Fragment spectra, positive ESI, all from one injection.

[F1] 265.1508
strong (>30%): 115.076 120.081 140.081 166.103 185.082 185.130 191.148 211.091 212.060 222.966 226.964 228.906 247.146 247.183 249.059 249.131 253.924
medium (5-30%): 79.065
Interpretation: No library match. Formula: undetermined. Fragments with one fitting formula: 120.081 C8H10N+, 115.076 C6H11O2+. Commonly read as 120.081 (phenylalanine immonium), though other structures fit. RT = 2.2 min

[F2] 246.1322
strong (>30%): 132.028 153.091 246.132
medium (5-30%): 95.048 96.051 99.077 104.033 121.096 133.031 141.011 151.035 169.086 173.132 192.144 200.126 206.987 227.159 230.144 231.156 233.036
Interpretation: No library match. Formula: undetermined. Mass differences fit CH2O2 to 200.126. Fragments with one fitting formula: 104.033 C3H6NO3+. RT = 2.2 min

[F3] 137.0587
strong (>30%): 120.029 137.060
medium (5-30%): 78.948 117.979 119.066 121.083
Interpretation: Tentative composition C8H9O2+. A better scan would help confirm this. RT = 2.3 min

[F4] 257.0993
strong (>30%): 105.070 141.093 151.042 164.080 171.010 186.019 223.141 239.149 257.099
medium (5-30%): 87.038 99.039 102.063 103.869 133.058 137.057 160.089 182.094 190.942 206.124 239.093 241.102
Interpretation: Ion formula C10H18NaO6+; adduct and structure open. Another ion of the same compound would help confirm this. Much of the strong signal is not assigned to this ion. RT = 2.4 min

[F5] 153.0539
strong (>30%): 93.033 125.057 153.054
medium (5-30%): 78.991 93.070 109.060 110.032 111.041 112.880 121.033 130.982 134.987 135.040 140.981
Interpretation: C8H9O3+; most likely C8H8O3 as [M+H]+. No structure assigned. RT = 2.6 min

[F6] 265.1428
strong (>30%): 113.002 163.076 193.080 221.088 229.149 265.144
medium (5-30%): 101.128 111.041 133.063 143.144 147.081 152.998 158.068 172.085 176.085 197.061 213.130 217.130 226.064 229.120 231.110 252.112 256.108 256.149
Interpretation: Tentative composition C15H21O4+. A better scan would help confirm this. Much of the strong signal is not assigned to this ion. RT = 2.6 min

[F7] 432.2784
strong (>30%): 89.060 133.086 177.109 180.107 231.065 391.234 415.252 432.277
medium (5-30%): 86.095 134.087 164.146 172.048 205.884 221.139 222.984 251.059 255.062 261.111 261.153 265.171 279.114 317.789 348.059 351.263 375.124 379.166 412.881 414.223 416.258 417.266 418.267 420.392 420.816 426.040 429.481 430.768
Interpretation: Tentative composition C18H42NO10+. This spectrum alone may not be enough to confirm it. RT = 2.6 min

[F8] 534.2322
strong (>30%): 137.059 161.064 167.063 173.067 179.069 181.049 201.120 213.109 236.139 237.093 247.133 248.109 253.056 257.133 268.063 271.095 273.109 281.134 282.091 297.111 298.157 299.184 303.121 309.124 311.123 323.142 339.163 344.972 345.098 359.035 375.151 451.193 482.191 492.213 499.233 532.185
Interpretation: Tentative composition C27H36NO10+. This spectrum alone may not be enough to confirm it. (p = 0.61). RT = 2.8 min.
Peak assignments: 451.193 C23H31O9+ (loss of C4H5NO); 345.098 C18H17O7+; 339.163 C14H27O9+; 323.142 C24H19O+; 303.121 C17H19O5+; 299.184 C16H27O5+; 297.111 C18H17O4+; 282.091 C20H12NO+; 281.134 C22H17+; 271.095 C16H15O4+; 257.133 C20H17+; 253.056 C8H13O9+; 247.133 C15H19O3+; 181.049 C9H9O4+; 179.069 C10H11O3+; 137.059 C8H9O2+

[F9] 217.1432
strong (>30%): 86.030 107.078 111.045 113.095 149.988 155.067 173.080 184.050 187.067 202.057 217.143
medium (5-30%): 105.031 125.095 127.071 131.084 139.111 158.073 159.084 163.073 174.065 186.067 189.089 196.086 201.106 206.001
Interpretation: Tentative composition C11H21O4+. This spectrum alone may not be enough to confirm it. Much of the strong signal is not assigned to this ion. RT = 2.8 min

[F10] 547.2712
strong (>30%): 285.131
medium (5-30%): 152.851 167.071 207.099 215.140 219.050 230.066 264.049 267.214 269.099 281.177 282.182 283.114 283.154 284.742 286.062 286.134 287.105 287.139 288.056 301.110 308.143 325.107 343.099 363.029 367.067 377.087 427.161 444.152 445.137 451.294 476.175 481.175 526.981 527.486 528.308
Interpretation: Ion formula C24H44NaO12+; adduct and structure open. Another ion of the same compound would help confirm this. RT = 3.1 min

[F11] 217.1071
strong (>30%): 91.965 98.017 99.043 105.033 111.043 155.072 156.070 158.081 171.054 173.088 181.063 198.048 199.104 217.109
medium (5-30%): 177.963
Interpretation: Tentative composition C10H17O5+. Another ion of the same compound would help confirm this. Much of the strong signal is not assigned to this ion. RT = 3.2 min

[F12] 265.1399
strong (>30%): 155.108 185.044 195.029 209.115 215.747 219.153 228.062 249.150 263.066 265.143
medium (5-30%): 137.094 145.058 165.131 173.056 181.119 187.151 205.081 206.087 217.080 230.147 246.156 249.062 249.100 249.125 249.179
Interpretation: Tentative composition C13H22NaO4+. Another ion of the same compound would help confirm this. Much of the strong signal is not assigned to this ion. RT = 3.2 min

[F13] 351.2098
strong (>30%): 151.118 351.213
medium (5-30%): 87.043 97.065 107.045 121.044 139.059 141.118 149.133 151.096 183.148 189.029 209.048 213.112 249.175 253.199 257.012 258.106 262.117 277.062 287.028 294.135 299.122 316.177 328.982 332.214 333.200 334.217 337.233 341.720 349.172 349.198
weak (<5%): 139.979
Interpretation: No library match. Formula: undetermined. Mass differences fit H2O to 333.200. Fragments with one fitting formula: 149.133 C11H17+, 87.043 C4H7O2+. RT = 3.5 min

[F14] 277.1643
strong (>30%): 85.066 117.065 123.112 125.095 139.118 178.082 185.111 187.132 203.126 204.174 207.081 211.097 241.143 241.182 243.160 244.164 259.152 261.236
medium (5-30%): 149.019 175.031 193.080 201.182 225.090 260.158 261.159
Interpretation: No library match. Formula: undetermined. Mass differences fit H2O to 259.152, 2 H2O to 241.143. Fragments with one fitting formula: 117.065 C4H9N2O2+. RT = 3.5 min

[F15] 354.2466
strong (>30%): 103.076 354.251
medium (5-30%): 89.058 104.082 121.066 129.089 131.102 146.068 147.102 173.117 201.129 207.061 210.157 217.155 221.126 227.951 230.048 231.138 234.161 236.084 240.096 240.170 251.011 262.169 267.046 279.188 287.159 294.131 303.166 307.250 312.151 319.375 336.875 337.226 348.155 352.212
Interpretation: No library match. Formula: undetermined. Fragments with one fitting formula: 103.076 C5H11O2+. RT = 3.5 min

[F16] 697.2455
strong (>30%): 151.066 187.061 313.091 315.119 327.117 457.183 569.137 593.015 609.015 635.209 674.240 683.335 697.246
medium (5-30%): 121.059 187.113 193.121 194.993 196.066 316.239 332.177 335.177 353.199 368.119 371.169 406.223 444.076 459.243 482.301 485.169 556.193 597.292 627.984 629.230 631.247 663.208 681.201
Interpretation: Tentative composition C34H42NaO14+. Another ion of the same compound would help confirm this. (p = 0.76). RT = 3.6 min.
Peak assignments: 697.246 C34H42NaO14+ precursor; 187.113 C13H15O+; 187.061 C8H11O5+

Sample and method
Organism: Homo sapiens
Mass spectrometer: maXis
Sample: time: week 8.5; material: skin swab, Foot; method: C18 positive ESI, maXis Q-TOF; treatment: personal products resumed; clinical group: healthy
Study: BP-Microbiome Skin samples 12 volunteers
